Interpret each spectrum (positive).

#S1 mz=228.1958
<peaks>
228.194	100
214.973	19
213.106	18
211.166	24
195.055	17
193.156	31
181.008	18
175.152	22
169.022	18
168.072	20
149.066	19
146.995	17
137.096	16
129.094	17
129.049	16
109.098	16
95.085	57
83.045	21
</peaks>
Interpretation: Best ion formula, uncertain: C13H26NO2+. Some main peaks are unassigned, so the spectrum may be mixed. Retention 4.5 min.

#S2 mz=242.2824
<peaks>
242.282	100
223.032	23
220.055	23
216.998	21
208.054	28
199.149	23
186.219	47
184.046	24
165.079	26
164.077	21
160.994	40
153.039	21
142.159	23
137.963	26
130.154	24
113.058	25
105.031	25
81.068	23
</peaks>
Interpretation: Best ion formula, uncertain: C16H36N+. A better scan would help confirm this. Some main peaks are unassigned, so the spectrum may be mixed. Retention 4.5 min.

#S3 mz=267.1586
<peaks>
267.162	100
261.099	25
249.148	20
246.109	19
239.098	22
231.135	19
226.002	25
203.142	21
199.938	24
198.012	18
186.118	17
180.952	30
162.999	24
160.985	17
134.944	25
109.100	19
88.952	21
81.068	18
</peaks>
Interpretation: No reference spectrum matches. No confident formula. Neutral losses: H2O to 249.148, 2 H2O to 231.135, CH2O2 + H2O to 203.142. Retention 4.6 min.

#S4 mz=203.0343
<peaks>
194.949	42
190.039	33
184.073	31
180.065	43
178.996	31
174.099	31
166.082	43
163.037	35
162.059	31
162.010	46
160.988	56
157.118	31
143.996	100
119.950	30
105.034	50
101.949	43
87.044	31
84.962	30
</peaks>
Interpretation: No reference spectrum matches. No confident formula. Neutral losses: C3H6 to 160.988. Retention 4.8 min.

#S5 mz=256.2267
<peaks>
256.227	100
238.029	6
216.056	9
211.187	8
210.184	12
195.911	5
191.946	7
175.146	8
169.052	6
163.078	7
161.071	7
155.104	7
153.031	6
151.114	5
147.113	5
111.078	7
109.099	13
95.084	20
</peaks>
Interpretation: Best ion formula, uncertain: C15H30NO2+. Retention 4.8 min.

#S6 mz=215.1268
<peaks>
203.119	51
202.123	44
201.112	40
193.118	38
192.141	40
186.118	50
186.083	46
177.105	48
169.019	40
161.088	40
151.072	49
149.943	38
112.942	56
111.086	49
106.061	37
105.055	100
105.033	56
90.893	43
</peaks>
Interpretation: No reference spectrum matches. No confident formula. By mass alone: 105.055 C4H9O3+. Retention 4.8 min.

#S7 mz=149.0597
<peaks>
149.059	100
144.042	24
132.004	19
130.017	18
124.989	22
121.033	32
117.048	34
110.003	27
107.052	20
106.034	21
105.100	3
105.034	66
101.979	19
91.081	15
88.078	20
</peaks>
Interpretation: Best ion formula, uncertain: C9H9O2+. Some main peaks are unassigned, so the spectrum may be mixed. Retention 4.9 min.

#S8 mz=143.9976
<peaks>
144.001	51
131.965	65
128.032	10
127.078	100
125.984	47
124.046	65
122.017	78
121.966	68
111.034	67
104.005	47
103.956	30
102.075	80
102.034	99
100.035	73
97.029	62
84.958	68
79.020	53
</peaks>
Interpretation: Reads as inorganic or metal-containing ion. A better scan would help confirm this. Retention 5.0 min.

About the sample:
Organism: Homo sapiens
Mass spectrometer: maXis (Bruker Daltonics maXis series)
Preparation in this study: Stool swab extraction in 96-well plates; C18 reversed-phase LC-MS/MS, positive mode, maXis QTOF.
Sample: material: human stool
Title: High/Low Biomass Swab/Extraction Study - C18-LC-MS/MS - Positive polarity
